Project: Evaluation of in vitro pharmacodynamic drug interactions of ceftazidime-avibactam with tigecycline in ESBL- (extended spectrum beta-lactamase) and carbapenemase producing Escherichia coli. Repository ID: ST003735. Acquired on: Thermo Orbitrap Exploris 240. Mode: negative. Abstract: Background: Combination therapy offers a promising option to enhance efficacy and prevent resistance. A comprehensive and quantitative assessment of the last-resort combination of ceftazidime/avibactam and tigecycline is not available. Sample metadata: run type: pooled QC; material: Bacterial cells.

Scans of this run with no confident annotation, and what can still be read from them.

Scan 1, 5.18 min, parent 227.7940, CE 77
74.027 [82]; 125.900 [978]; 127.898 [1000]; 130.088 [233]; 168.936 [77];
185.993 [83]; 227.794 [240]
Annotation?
Likely inorganic or metal-containing ion. This scan alone may not settle the call. (p = 0.78)

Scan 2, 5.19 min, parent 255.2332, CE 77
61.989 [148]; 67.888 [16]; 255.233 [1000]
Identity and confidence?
Composition C16H31O2-; not identified further. This scan alone may not settle the call.

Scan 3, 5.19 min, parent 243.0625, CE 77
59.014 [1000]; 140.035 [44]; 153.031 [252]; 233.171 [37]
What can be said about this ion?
Assigned ions: 153.031 C6H5N2O3-, 59.014 C2H3O2-. [M-H]- of C9H12N2O6, probably Pseudouridine, O=c1[nH]cc(C2OC(CO)C(O)C2O)c(=O)[nH]1. (p = 0.72) The spectrum may be mixed.
Ranked candidates for C9H12N2O6 [M-H]-: Pseudouridine, O=c1[nH]cc(C2OC(CO)C(O)C2O)c(=O)[nH]1 72% | O=c1cc(C2OC(CO)C(O)C2O)[nH]c(=O)[nH]1 4% | something else 24%

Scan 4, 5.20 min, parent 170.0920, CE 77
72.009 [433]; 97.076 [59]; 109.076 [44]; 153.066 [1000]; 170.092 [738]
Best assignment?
Losses from the precursor: NH3 to 153.066.

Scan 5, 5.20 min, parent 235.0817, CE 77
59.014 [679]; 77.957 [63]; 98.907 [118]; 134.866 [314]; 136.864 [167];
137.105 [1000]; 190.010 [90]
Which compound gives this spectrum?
Losses from the precursor: H3PO4 to 137.105. The spectrum may be mixed.

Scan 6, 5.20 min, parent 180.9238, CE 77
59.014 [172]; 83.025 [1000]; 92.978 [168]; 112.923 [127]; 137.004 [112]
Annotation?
No annotation.

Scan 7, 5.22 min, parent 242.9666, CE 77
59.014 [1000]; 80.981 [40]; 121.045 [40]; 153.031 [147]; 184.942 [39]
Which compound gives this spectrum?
Best ion formula, uncertain: C9H8BrO3-. This scan alone may not settle the call. (p = 0.70)

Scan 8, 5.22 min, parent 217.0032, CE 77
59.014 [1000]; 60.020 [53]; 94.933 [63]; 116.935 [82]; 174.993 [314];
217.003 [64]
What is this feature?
Tentative formulas, best first: C4H11O6P2- 0.12. Losses from the precursor: C2H2O to 174.993.

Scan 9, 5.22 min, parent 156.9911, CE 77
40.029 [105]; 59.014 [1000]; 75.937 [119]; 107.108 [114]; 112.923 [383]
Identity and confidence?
Losses from the precursor: H3PO4 to 59.014.

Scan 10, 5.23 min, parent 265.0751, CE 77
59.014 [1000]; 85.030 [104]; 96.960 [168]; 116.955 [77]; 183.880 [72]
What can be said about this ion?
Ion C10H17O6S-, likely [M-H]- of C10H18O6S; structure open. This scan alone may not settle the call. (p = 0.76)

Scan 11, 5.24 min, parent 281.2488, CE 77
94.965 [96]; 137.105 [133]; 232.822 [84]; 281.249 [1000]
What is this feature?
Composition C18H33O2-; not identified further.

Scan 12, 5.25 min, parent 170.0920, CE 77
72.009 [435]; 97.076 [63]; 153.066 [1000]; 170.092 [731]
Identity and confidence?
Losses from the precursor: NH3 to 153.066.

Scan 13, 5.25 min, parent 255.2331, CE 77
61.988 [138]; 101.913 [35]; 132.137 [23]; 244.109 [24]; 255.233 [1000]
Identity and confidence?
Composition C16H31O2-; not identified further.

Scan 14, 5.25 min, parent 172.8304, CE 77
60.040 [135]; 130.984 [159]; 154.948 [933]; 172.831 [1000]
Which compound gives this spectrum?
Likely inorganic or metal-containing ion. This scan alone may not settle the call. (p = 0.78)

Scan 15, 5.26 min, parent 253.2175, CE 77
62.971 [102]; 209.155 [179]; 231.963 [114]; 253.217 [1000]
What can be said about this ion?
A weak lead: FA 16:1, C16H30O2, [M-H]-.

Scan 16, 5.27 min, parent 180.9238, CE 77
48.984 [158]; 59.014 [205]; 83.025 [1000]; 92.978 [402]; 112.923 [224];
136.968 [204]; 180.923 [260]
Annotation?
Unassigned.

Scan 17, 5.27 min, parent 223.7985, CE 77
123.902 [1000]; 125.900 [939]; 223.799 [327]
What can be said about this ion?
Likely inorganic or metal-containing ion. This scan alone may not settle the call. (p = 0.78)

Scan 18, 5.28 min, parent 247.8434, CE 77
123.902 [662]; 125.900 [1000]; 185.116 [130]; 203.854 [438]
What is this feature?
Likely inorganic or metal-containing ion. (p = 0.80)

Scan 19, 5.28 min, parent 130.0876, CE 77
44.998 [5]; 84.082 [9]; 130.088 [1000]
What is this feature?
Composition C6H12NO2-; not identified further. Likely class: Carboxylic acids and derivatives. This scan alone may not settle the call. (p = 0.98)

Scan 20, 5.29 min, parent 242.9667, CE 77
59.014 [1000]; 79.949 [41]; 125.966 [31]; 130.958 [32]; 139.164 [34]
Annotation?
Best ion formula, uncertain: C9H8BrO3-. This scan alone may not settle the call. (p = 0.70)

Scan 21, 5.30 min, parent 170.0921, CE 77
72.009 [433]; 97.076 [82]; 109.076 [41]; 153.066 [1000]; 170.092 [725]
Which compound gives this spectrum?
Losses from the precursor: NH3 to 153.066.

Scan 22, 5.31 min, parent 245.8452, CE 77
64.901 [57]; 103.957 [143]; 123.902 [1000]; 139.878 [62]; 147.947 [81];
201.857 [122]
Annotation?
Likely inorganic or metal-containing ion. (p = 0.80)
